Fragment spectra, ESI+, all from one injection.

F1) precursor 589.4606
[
303.2314[999] = C20H31O2+
269.2256[575] = C20H29+
287.2363[537] = C20H31O+
285.2211[492] = C20H29O+
161.1322[316] = C12H17+
173.1322[282] = C13H17+
95.0854[277] = C7H11+
109.1011[275] = C8H13+
147.1169[216] = C11H15+
159.1167[205] = C12H15+
267.2110[203] = C20H27+
187.1484[197] = C14H19+
135.1169[197] = C10H15+
81.0697[194] = C6H9+
175.1478[165] = C13H19+
123.1168[110] = C9H15+
213.1641[103] = C16H21+
133.1011[90] = C10H13+
255.2101[82] = C19H27+
93.0698[79] = C7H9+
119.0859[78] = C9H11+
257.2260[76] = C19H29+
145.1010[72] = C11H13+
149.1321[72] = C11H17+
179.1425[72] = C12H19O+
105.0699[71] = C8H9+
131.0859[71] = C10H11+
137.1317[68] = C10H17+
121.1013[68] = C9H13+
199.1469[59] = C15H19+
189.1633[58] = C14H21+
304.2372[57]
205.1587[53] = C14H21O+
185.1324[53] = C14H17+
321.9774[48]
210.2062[45]
]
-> Ion formula probably C40H61O3+. Likely class: Prenol lipids. RT = 11.1 min

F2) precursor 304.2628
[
286.2197[999]
269.2259[862] = C20H29+
287.2375[782] = C20H31O+
135.1166[396] = C10H15+
161.1322[365] = C12H17+
95.0854[318] = C7H11+
109.1011[283] = C8H13+
285.2203[278]
147.1167[277] = C11H15+
175.1477[238] = C13H19+
133.1010[237] = C10H13+
123.1166[234] = C9H15+
81.0697[224] = C6H9+
187.1478[219] = C14H19+
159.1165[218] = C12H15+
149.1322[216] = C11H17+
173.1323[214] = C13H17+
105.0697[195] = C8H9+
121.1010[165] = C9H13+
213.1632[162]
119.0854[160] = C9H11+
107.0854[159] = C8H11+
229.1945[158] = C17H25+
145.1009[154] = C11H13+
227.1790[139] = C17H23+
93.0698[137] = C7H9+
199.1479[128]
191.1426[114] = C13H19O+
257.2263[105] = C19H29+
163.1480[102] = C12H19+
270.2304[94]
75.0259[92]
149.0959[90] = C10H13O+
255.2099[85] = C19H27+
131.0852[85] = C10H11+
241.1944[84] = C18H25+
]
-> C20H34NO+; most likely C20H30O as [M+NH4]+. No structure assigned. RT = 11.1 min

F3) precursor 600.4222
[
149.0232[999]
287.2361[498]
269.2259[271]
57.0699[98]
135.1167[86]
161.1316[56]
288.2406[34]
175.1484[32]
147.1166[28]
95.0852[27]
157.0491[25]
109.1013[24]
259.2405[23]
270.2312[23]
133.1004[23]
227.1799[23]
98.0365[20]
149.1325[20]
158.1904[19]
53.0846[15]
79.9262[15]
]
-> Small ions: 135.1167 C10H15+, 57.0699 C4H9+. RT = 11.1 min

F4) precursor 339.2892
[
138.0675[999] = C8H10O2+•
109.1010[280] = C8H13+
95.0853[134] = C7H11+
121.1009[107] = C9H13+
123.1169[97] = C9H15+
287.2373[90] = C20H31O+
149.1315[86] = C11H17+
191.1794[85] = C14H23+
187.1493[82]
285.2201[81]
151.1478[80] = C11H19+
139.0710[70]
163.1480[69] = C12H19+
69.0699[61] = C5H9+
137.1324[58] = C10H17+
91.0081[57]
]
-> Ion formula probably C21H39O3+. RT = 11.4 min

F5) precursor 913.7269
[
287.2363[999] = C20H31O+
269.2258[783] = C20H29+
161.1323[220] = C12H17+
175.1480[155] = C13H19+
179.1427[137] = C12H19O+
288.2399[114]
270.2290[108]
109.1011[99] = C8H13+
147.1168[80] = C11H15+
187.1480[79] = C14H19+
227.1791[71] = C17H23+
95.0853[70] = C7H11+
105.0697[70] = C8H9+
213.1635[67] = C16H21+
229.1945[65] = C17H25+
173.1325[61] = C13H17+
159.1167[58] = C12H15+
135.1165[57] = C10H15+
149.1323[57] = C11H17+
123.1167[54] = C9H15+
133.1013[48] = C10H13+
165.1271[47] = C11H17O+
81.0698[47] = C6H9+
259.2417[46] = C19H31+
107.0851[46] = C8H11+
241.1944[42] = C18H25+
243.2099[42] = C18H27+
163.1480[40]
145.1013[38]
257.2263[37]
121.1010[35]
119.0856[33]
199.1480[33]
303.2326[31]
203.1799[29]
189.1642[28]
]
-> C60H97O6+; most likely C60H96O6 as [M+H]+. No structure assigned. Likely class: Glycerolipids. RT = 11.1 min

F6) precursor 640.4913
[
287.2372[999] = C20H31O+
269.2261[611] = C20H29+
301.2162[535] = C20H29O2+
319.2262[500] = C20H31O3+
288.2410[130]
335.1246[126]
75.0258[119]
302.2223[105]
157.0496[105] = C7H9O4+
337.1739[93]
203.1790[92] = C15H23+
286.2234[85]
161.1329[83] = C12H17+
149.0230[81] = C8H5O3+
285.2182[75]
283.2009[71]
296.9669[70]
109.1010[69] = C8H13+
95.0855[63] = C7H11+
172.2235[62]
147.1183[61]
144.8434[59]
56.0734[54]
]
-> Ion formula probably C40H66NO5+. RT = 11.1 min

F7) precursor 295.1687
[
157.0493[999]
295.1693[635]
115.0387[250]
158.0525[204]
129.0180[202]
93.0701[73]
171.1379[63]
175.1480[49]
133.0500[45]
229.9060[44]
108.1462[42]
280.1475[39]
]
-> Ion formula probably C20H23O2+. Another ion of the same compound would help confirm this. Some main peaks are unassigned, so the spectrum may be mixed. RT = 11.3 min

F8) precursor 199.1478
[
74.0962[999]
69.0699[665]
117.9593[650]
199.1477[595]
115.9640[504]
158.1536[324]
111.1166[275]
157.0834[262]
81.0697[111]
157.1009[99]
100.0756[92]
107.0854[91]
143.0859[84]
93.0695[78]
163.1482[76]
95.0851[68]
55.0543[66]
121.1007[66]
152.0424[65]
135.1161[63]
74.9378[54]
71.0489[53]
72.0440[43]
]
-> Ion formula C15H19+; adduct and structure open. Some main peaks are unassigned, so the spectrum may be mixed. RT = 11.1 min

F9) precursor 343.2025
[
75.0260[999]
303.2314[730] = C20H31O2+
285.2205[465] = C20H29O+
105.0333[420] = C7H5O+
163.0752[409] = C10H11O2+
95.0854[240] = C7H11+
145.1006[191] = C11H13+
267.2108[190] = C20H27+
163.1114[162] = C11H15O+
135.1167[155] = C10H15+
123.1168[152] = C9H15+
109.1010[142] = C8H13+
107.0854[89] = C8H11+
240.2128[86]
229.1585[83] = C16H21O+
81.0695[82] = C6H9+
161.1325[80] = C12H17+
201.1269[78] = C14H17O+
258.2253[74]
133.1014[71] = C10H13+
151.1119[70] = C10H15O+
117.0726[70]
149.0962[69] = C10H13O+
93.0698[66] = C7H9+
159.1164[59] = C12H15+
255.2125[57]
93.0362[56]
284.2046[53]
227.1810[50]
119.0851[50] = C9H11+
161.0960[48] = C11H13O+
302.2153[47]
185.1328[44] = C14H17+
245.1547[41]
295.8549[41]
169.0217[39]
]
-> C20H32KO2+; most likely C20H32O2 as [M+K]+. No structure assigned. Another ion of the same compound would help confirm this. RT = 11.0 min

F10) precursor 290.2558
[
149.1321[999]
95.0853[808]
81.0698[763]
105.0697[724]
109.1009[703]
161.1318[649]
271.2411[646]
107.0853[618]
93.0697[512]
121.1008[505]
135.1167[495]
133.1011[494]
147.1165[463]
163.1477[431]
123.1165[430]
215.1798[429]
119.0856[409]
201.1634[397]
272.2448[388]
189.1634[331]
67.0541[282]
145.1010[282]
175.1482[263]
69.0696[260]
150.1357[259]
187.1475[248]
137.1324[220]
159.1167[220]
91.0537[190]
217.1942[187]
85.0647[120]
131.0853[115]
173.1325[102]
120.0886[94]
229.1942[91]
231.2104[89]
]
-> Neutral losses: H2O to 272.2448. Small ions: 137.1324 C10H17+, 123.1165 C9H15+, 109.1009 C8H13+, 95.0853 C7H11+, 85.0647 C5H9O+, 81.0698 C6H9+, 69.0696 C5H9+, 67.0541 C5H7+. RT = 11.4 min

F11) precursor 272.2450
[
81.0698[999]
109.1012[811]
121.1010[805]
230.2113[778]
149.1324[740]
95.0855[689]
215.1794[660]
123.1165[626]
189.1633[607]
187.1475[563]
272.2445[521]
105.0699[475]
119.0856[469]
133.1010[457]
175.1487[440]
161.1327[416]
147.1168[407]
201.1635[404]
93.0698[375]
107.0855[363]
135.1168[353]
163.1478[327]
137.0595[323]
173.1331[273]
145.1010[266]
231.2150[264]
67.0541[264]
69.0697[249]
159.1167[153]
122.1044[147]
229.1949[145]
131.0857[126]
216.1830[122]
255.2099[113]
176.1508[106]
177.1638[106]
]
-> Ion formula C20H31+; adduct and structure open. The selected precursor is its M+1 isotope peak. RT = 11.3 min

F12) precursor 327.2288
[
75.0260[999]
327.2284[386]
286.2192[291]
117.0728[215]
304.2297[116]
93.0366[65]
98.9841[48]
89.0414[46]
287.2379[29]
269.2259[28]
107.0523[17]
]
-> Ion formula C20H32NaO2+; adduct and structure open. Another ion of the same compound would help confirm this. Some main peaks are unassigned, so the spectrum may be mixed. RT = 11.2 min

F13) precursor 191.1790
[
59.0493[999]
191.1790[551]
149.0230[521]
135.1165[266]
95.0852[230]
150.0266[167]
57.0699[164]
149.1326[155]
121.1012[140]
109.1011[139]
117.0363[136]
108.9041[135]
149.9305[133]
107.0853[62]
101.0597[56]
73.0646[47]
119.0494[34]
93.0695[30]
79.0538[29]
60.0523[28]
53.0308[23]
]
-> Ion formula C14H23+; adduct and structure open. May be an in-source fragment. Some main peaks are unassigned, so the spectrum may be mixed. RT = 11.3 min

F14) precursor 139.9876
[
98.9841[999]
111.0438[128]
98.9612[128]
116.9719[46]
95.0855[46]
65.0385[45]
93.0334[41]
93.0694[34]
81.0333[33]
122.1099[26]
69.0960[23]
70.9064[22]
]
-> Likely inorganic or metal-containing ion. RT = 11.3 min

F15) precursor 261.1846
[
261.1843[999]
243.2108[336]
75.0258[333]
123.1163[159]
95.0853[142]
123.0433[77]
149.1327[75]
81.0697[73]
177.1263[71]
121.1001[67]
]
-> Ion formula probably C17H25O2+. RT = 11.4 min

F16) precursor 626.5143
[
287.2363[999] = C20H31O+
269.2258[456] = C20H29+
135.1166[111] = C10H15+
288.2401[106]
161.1322[81] = C12H17+
173.1322[58] = C13H17+
175.1479[56] = C13H19+
147.1166[53] = C11H15+
270.2290[48]
109.1011[47] = C8H13+
95.0853[46] = C7H11+
123.1165[44] = C9H15+
133.1007[41] = C10H13+
149.1323[40]
105.0696[37]
187.1479[37]
81.0698[32]
191.1428[32]
159.1166[30]
227.1792[30]
213.1642[30]
229.1952[28]
285.2210[26]
199.1475[26]
179.1428[26]
286.2251[26]
107.0852[23]
163.1478[23]
243.2113[22]
145.1013[22]
259.2427[21]
121.1012[20]
325.2126[19]
189.1641[18]
119.0853[18]
131.0852[15]
]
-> Ion formula probably C40H68NO4+. Likely class: Prenol lipids. RT = 11.0 min

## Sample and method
Listed for the study as a whole: Aspergillaceae sp., Meruliaceae sp.
Acquired on: Q Exactive Plus
Study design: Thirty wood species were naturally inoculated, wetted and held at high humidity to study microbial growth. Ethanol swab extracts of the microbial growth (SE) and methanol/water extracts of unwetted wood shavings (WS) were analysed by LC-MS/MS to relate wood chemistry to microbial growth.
Extract: 50/50 methanol/water
Material: unwetted wood shavings
Project: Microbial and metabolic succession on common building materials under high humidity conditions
Keywords: metabolomics, built environment, wood
